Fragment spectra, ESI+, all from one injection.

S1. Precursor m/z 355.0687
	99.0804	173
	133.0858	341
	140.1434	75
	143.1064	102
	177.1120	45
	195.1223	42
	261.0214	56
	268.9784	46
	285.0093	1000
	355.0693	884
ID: Likely siloxane background ion. Estimated probability 0.95. It comes off at 226 s.

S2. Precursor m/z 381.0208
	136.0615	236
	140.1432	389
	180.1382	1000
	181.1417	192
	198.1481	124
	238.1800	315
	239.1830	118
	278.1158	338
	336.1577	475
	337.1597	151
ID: Small ions: 140.1432 C9H18N+. It comes off at 227 s.

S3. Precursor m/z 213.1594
	96.0807	101 "C6H10N+"
	98.0964	336 "C6H12N+"
	112.1120	102 "C7H14N+"
	114.0913	62 "C6H12NO+"
	123.1167	48 "C9H15+"
	138.1275	461 "C9H16N+"
	140.1067	62 "C8H14NO+"
	153.1384	361 "C9H17N2+"
	196.1691	55
	213.1590	1000 "C11H21N2O2+ (precursor)"
ID: Tentative composition C11H21N2O2+. Estimated probability 0.73. It comes off at 235 s.

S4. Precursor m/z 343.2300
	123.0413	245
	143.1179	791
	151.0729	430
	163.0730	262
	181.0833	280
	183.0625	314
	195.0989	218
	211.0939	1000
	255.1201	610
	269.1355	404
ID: Unassigned. It comes off at 236 s.

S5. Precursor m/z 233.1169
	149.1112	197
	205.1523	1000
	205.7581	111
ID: Ion formula C14H17O3+; adduct and structure open. This scan alone may not settle the call. Much of the strong signal is not assigned to this ion. It comes off at 245 s.

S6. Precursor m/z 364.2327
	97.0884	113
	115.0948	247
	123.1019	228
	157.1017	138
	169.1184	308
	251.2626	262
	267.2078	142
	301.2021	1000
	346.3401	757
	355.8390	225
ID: Tentative composition C17H34NO7+. This scan alone may not settle the call. Much of the strong signal is not assigned to this ion. It comes off at 247 s.

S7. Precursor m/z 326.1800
	133.0496	167 "C5H9O4+"
	133.0859	1000 "C6H13O3+"
	177.0755	67 "C7H13O5+"
	177.1119	137 "C8H17O4+"
	221.1017	435 "C9H17O6+"
	221.1381	121 "C10H21O5+"
	309.1541	399 "C13H25O8+"
	326.1809	708 "C13H28NO8+ (precursor)"
ID: [M+NH4]+ of C13H24O8; best candidate, uncertain: 1,3,6,9,12,15,18-heptaoxacycloicosan-2-one, O=C1OCCOCCOCCOCCOCCOCCO1. Estimated probability 0.70. It comes off at 248 s.
Structure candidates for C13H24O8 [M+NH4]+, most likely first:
1,3,6,9,12,15,18-heptaoxacycloicosan-2-one, O=C1OCCOCCOCCOCCOCCOCCO1 70%
1,4,7,10,13,16-hexaoxacyclooctadecane-2-carboxylic acid, O=C(O)C1COCCOCCOCCOCCOCCO1 5%
other 25%

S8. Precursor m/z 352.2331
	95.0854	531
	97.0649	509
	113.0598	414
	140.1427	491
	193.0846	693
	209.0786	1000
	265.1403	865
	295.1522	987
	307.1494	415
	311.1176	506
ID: Tentative composition C16H34NO7+. This scan alone may not settle the call. Much of the strong signal is not assigned to this ion. It comes off at 249 s.

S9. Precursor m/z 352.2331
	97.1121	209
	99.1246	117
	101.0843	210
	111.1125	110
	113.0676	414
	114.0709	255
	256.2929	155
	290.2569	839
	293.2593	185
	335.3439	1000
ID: Tentative composition C16H34NO7+. This scan alone may not settle the call. Much of the strong signal is not assigned to this ion. It comes off at 250 s.

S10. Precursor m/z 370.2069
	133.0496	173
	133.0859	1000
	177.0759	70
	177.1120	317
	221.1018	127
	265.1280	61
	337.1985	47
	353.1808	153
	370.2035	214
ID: Losses from the precursor: NH3 to 353.1808. Formula candidates: C15H32NO9+, score 0.77. Top candidate: [M+NH4]+ of C15H28O9. Under C15H32NO9+: peaks explained: 353.1808 C15H29O9+, 265.1280 C11H21O7+, 221.1018 C9H17O6+, 177.1120 C8H17O4+, 177.0759 C7H13O5+, 133.0859 C6H13O3+, 133.0496 C5H9O4+. It comes off at 254 s.

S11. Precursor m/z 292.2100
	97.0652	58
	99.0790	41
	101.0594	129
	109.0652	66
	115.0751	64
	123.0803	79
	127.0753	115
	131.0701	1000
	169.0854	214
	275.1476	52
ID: Formula candidates: C14H30NO5+, score 0.29. It comes off at 258 s.

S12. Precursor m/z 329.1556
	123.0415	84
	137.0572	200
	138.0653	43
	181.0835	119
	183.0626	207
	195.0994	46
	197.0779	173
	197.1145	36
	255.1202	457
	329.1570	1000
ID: Small ions: 138.0653 C6H8N3O+. Formula candidates: C14H26NaO7+, score 0.10. It comes off at 261 s.

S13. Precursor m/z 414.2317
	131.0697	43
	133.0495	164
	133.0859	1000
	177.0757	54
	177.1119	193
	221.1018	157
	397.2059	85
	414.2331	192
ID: Formula candidates: C17H36NO10+, score 0.89. Top candidate: [M+NH4]+ of C17H32O10. Under C17H36NO10+: peaks explained: 397.2059 C17H33O10+, 221.1018 C9H17O6+, 177.1119 C8H17O4+, 177.0757 C7H13O5+, 133.0859 C6H13O3+, 133.0495 C5H9O4+, 131.0697 C6H11O3+. It comes off at 264 s.

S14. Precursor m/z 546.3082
	117.0911	43 "C6H13O2+"
	131.0703	86 "C6H11O3+"
	133.0495	132 "C5H9O4+"
	133.0859	1000 "C6H13O3+"
	175.0959	44 "C8H15O4+"
	177.1119	187 "C8H17O4+"
	221.1019	64 "C9H17O6+"
	546.3121	77 "C23H48NO13+ (precursor)"
ID: C23H48NO13+; most likely C23H44O13 as [M+NH4]+. No structure assigned. Estimated probability 0.83. It comes off at 271 s.
Structure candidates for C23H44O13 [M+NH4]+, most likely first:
C=COCCOCCOCCOCCOCCOCCOCCOCCOCCOCCOC(=O)O (in silico) 9%
O=CCOCCOCCOCCOCCOCCOCCOCCOCCOCCOCCC(=O)O 4%
CC(=O)OCCOCCOCCOCCOCCOCCOCCOCCOCCOCCC(=O)O 3%
C=COC(=O)OCCOCCOCCOCCOCCOCCOCCOCCOCCOCCO (in silico) 3%
other 81%

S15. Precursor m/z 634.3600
	131.0702	117 "C6H11O3+"
	133.0496	133 "C5H9O4+"
	133.0858	1000 "C6H13O3+"
	175.0963	63 "C8H15O4+"
	177.1118	212 "C8H17O4+"
	221.1013	75 "C9H17O6+"
	634.3626	181 "C27H56NO15+ (precursor)"
ID: C27H56NO15+; most likely C27H52O15 as [M+NH4]+. No structure assigned. Estimated probability 0.88. It comes off at 273 s.
Structure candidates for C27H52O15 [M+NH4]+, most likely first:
C=COCCOCCOCCOCCOCCOCCOCCOCCOCCOCCOCCOCCOC(=O)O (in silico) 9%
CC(=O)OCCOCCOCCOCCOCCOCCOCCOCCOCCOCCOCCOCCC(=O)O 3%
C=COC(=O)OCCOCCOCCOCCOCCOCCOCCOCCOCCOCCOCCOCCO (in silico) 3%
other 85%

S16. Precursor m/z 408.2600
	97.0649	836 "C6H9O+"
	99.0442	1000 "C5H7O2+"
	101.0598	357 "C5H9O2+"
	111.0805	311 "C7H11O+"
	113.0597	478 "C6H9O2+"
	115.0754	310 "C6H11O2+"
	123.0804	509 "C8H11O+"
	131.0703	202 "C6H11O3+"
	137.0961	205 "C9H13O+"
	408.2589	500 "C19H38NO8+ (precursor)"
ID: C19H38NO8+; most likely C19H34O8 as [M+NH4]+. No structure assigned. Estimated probability 0.76. It comes off at 275 s.

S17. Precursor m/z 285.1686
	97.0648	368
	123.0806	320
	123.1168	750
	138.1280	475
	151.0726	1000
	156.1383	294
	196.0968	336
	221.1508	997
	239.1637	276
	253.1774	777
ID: Tentative composition C15H25O5+. It comes off at 282 s.

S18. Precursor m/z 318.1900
	95.0856	329 "C7H11+"
	97.0649	742 "C6H9O+"
	99.0442	1000 "C5H7O2+"
	101.0599	198 "C5H9O2+"
	102.0914	185
	113.0599	267 "C6H9O2+"
	115.0755	264 "C6H11O2+"
	123.0804	399 "C8H11O+"
	137.0957	240 "C9H13O+"
	157.0859	427 "C8H13O3+"
ID: C15H28NO6+; most likely C15H24O6 as [M+NH4]+. No structure assigned. Estimated probability 0.87. It comes off at 284 s.
Structure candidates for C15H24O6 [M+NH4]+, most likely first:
CC=COC1C(C2COC(C)(C)O2)OC2OC(C)(C)OC21 10%
other 90%

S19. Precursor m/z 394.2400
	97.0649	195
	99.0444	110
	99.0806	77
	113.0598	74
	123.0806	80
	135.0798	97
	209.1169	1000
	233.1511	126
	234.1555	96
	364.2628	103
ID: Formula candidates: C22H36NO3S+, score 0.51. Top candidate: [M+H]+ of C22H35NO3S. Under C22H36NO3S+: peaks explained: 209.1169 C12H17O3+, 135.0798 C9H11O+, 123.0806 C8H11O+, 113.0598 C6H9O2+, 99.0806 C6H11O+, 99.0444 C5H7O2+, 97.0649 C6H9O+. It comes off at 288 s.

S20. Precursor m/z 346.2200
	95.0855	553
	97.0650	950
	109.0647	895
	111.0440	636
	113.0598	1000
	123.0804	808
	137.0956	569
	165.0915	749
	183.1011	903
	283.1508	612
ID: Small ions: 97.0650 C6H9O+, 95.0855 C7H11+. Formula candidates: C17H32NO6+, score 0.12. It comes off at 289 s.

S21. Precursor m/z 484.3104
	95.0856	276 "C7H11+"
	97.0648	916 "C6H9O+"
	99.0440	485 "C5H7O2+"
	101.0598	432 "C5H9O2+"
	113.0601	185 "C6H9O2+"
	121.1010	191 "C9H13+"
	123.0803	1000 "C8H11O+"
	131.0704	311 "C6H11O3+"
	137.0957	160 "C9H13O+"
	141.0911	222 "C8H13O2+"
ID: C22H46NO10+; most likely C22H42O10 as [M+NH4]+. No structure assigned. Estimated probability 0.72. It comes off at 289 s.

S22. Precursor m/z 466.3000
	95.0856	243 "C7H11+"
	97.0648	1000 "C6H9O+"
	99.0441	830 "C5H7O2+"
	101.0599	357 "C5H9O2+"
	111.0804	309 "C7H11O+"
	113.0596	401 "C6H9O2+"
	115.0754	356 "C6H11O2+"
	123.0803	698 "C8H11O+"
	131.0704	228 "C6H11O3+"
	466.2997	337 "C22H44NO9+ (precursor)"
ID: C22H44NO9+; most likely C22H40O9 as [M+NH4]+. No structure assigned. Estimated probability 0.89. It comes off at 290 s.

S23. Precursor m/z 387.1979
	181.0833	147 "C8H14NaO3+"
	183.0625	289 "C7H12NaO4+"
	195.0988	277 "C9H16NaO3+"
	197.1145	95 "C9H18NaO3+"
	255.1199	309 "C11H20NaO5+"
	255.1567	141 "C12H24NaO4+"
	313.1616	199 "C14H26NaO6+"
	313.1974	89 "C15H30NaO5+"
	327.2138	114
	387.2005	1000 "C17H32NaO8+ (precursor)"
ID: C17H32NaO8+; most likely C17H32O8 as [M+Na]+. No structure assigned. Estimated probability 0.85. It comes off at 297 s.

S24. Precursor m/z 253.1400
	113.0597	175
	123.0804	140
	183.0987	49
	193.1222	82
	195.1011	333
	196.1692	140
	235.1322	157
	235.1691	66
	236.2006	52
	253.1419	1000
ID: Tentative composition C12H22NaO4+. This scan alone may not settle the call. It comes off at 298 s.

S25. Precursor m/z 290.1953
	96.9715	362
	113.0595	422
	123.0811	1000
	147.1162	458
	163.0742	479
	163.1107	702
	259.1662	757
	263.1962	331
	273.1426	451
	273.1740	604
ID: Tentative composition C14H28NO5+. Much of the strong signal is not assigned to this ion. It comes off at 301 s.

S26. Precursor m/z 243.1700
	112.0758	375 "C6H10NO+"
	116.0706	232 "C5H10NO2+"
	121.1011	91 "C9H13+"
	123.1168	443 "C9H15+"
	126.0914	153 "C7H12NO+"
	138.1276	885 "C9H16N+"
	168.1379	243 "C10H18NO+"
	183.1490	808 "C10H19N2O+"
	226.1795	99
	243.1706	1000 "C12H23N2O3+ (precursor)"
ID: C12H23N2O3+; most likely C12H22N2O3 as [M+H]+. No structure assigned. Estimated probability 0.87. It comes off at 302 s.

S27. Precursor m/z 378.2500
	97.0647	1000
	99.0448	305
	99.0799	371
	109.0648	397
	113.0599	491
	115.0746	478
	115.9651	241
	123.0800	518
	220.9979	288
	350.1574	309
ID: Small ions: 113.0599 C6H9O2+, 99.0448 C5H7O2+. Formula candidates: C18H36NO7+, score 0.12. It comes off at 302 s.

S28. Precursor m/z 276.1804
	97.0650	88 "C6H9O+"
	99.0798	70 "C6H11O+"
	101.0604	73 "C5H9O2+"
	111.0805	139 "C7H11O+"
	113.0594	94 "C6H9O2+"
	125.0960	89 "C8H13O+"
	131.0703	1000 "C6H11O3+"
	185.1168	190 "C10H17O3+"
	213.1121	287 "C11H17O4+"
	259.1162	138
ID: Tentative composition C13H26NO5+. This ion alone may not settle the call. Estimated probability 0.87. It comes off at 303 s.

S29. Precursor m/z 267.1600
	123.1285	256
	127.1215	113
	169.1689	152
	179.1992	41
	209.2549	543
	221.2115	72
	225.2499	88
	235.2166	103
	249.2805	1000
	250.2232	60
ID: Ion formula C15H23O4+; adduct and structure open. This scan alone may not settle the call. Much of the strong signal is not assigned to this ion. It comes off at 305 s.

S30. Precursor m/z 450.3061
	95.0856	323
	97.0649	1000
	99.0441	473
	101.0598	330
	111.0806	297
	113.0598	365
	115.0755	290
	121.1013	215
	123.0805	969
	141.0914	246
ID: Formula candidates: C22H44NO8+, score 0.61. Under C22H44NO8+: main product ions: 141.0914 C8H13O2+, 123.0805 C8H11O+, 121.1013 C9H13+, 115.0755 C6H11O2+, 113.0598 C6H9O2+, 111.0806 C7H11O+, 101.0598 C5H9O2+, 99.0441 C5H7O2+, 97.0649 C6H9O+, 95.0856 C7H11+. It comes off at 305 s.

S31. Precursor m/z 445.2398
	123.0416	264 "C5H8NaO2+"
	181.0833	823 "C8H14NaO3+"
	183.0626	286 "C7H12NaO4+"
	195.0988	1000 "C9H16NaO3+"
	237.1456	294 "C12H22NaO3+"
	239.1252	477 "C11H20NaO4+"
	253.1409	825 "C12H22NaO4+"
	313.1622	483 "C14H26NaO6+"
	371.2050	411
	445.2393	499 "C20H38NaO9+ (precursor)"
ID: Tentative composition C20H38NaO9+. Estimated probability 0.69. It comes off at 306 s.

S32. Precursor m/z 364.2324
	97.0649	246 "C6H9O+"
	99.0440	148 "C5H7O2+"
	99.0802	149 "C6H11O+"
	111.0804	142 "C7H11O+"
	113.0598	1000 "C6H9O2+"
	115.0752	114 "C6H11O2+"
	121.1011	120 "C9H13+"
	123.0801	234 "C8H11O+"
	127.0748	109 "C7H11O2+"
	167.1060	170 "C10H15O2+"
ID: C17H34NO7+; most likely C17H30O7 as [M+NH4]+. No structure assigned. Estimated probability 0.75. It comes off at 308 s.

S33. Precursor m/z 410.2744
	95.0856	309 "C7H11+"
	97.0650	1000 "C6H9O+"
	99.0442	313 "C5H7O2+"
	101.0598	519 "C5H9O2+"
	113.0599	228 "C6H9O2+"
	115.0753	228 "C6H11O2+"
	123.0806	909 "C8H11O+"
	131.0703	955 "C6H11O3+"
	141.0912	537 "C8H13O2+"
	410.2766	213 "C19H40NO8+ (precursor)"
ID: C19H40NO8+; most likely C19H36O8 as [M+NH4]+. No structure assigned. Estimated probability 0.90. It comes off at 309 s.

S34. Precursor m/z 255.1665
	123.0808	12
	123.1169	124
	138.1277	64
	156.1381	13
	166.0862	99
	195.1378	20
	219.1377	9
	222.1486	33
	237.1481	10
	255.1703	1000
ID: Not annotated. It comes off at 309 s.

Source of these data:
Sample origin: Homo sapiens
Acquired on: LTQ Orbitrap Velos
Treatment: icMERS-CoV infection
Method: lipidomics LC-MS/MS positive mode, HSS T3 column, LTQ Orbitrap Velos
Material: primary human airway epithelial cells
Time: 12 h
Dataset: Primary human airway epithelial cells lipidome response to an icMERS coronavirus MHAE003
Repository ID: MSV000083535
